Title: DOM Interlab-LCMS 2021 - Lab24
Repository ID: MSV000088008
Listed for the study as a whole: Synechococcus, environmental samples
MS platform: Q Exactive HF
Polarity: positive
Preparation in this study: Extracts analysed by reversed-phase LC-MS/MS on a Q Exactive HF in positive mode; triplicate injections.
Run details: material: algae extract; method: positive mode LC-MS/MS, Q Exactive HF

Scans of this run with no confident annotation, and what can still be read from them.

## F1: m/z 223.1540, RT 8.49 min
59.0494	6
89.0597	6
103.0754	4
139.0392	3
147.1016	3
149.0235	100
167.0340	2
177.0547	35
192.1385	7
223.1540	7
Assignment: Ion C10H23O5+, likely [M+H]+ of C10H22O5; structure open. Much of the strong signal is not assigned to this ion.

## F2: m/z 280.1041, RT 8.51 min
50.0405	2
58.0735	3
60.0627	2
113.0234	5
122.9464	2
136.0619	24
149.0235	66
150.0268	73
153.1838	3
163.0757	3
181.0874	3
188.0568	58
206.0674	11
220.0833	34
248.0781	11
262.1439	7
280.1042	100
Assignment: Ion C11H14N5O4+, likely [M+H]+ of C11H13N5O4; structure open. Likely class: Carboxylic acids and derivatives. This scan alone may not settle the call.
Annotated peaks: 113.0234: C5H5O3+ loss of C6H9N5O; 136.0619: C5H6N5+ loss of C6H8O4; 149.0235: C8H5O3+ loss of C3H9N5O; 188.0568: C8H6N5O+ loss of C3H8O3; 206.0674: C8H8N5O2+ loss of C3H6O2; 220.0833: C9H10N5O2+ loss of C2H4O2; 248.0781: C10H10N5O3+ loss of CH4O; 280.1042: C11H14N5O4+ (precursor)
Candidates for C11H13N5O4 [M+H]+, with the chance of each: COC(=O)CC(Nc1ncnc2nc[nH]c12)C(=O)OC (in silico) 15%; none of these 85%

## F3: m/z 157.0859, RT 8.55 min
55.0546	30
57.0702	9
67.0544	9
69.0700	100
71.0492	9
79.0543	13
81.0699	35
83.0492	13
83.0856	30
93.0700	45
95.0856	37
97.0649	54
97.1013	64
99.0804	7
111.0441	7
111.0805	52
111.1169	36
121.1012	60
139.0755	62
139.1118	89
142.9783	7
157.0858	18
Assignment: Ion C8H13O3+, likely [M+H]+ of C8H12O3; structure open.
Annotated peaks: 55.0546: C4H7+ loss of C4H6O3; 57.0702: C4H9+ loss of C4H4O3; 67.0544: C5H7+ loss of C3H6O3; 69.0700: C5H9+ loss of C3H4O3; 71.0492: C4H7O+ loss of C4H6O2; 79.0543: C6H7+ loss of C2H6O3; 81.0699: C6H9+ loss of C2H4O3; 83.0492: C5H7O+ loss of C3H6O2; 83.0856: C6H11+ loss of C2H2O3; 93.0700: C7H9+ loss of CH2O2 + H2O; 95.0856: C7H11+ loss of CH2O3; 97.0649: C6H9O+ loss of C2H4O2; 99.0804: C6H11O+ loss of C2H2O2; 111.0441: C6H7O2+ loss of C2H6O; 111.0805: C7H11O+ loss of CH2O2; 139.0755: C8H11O2+ loss of H2O; 157.0858: C8H13O3+ (precursor)
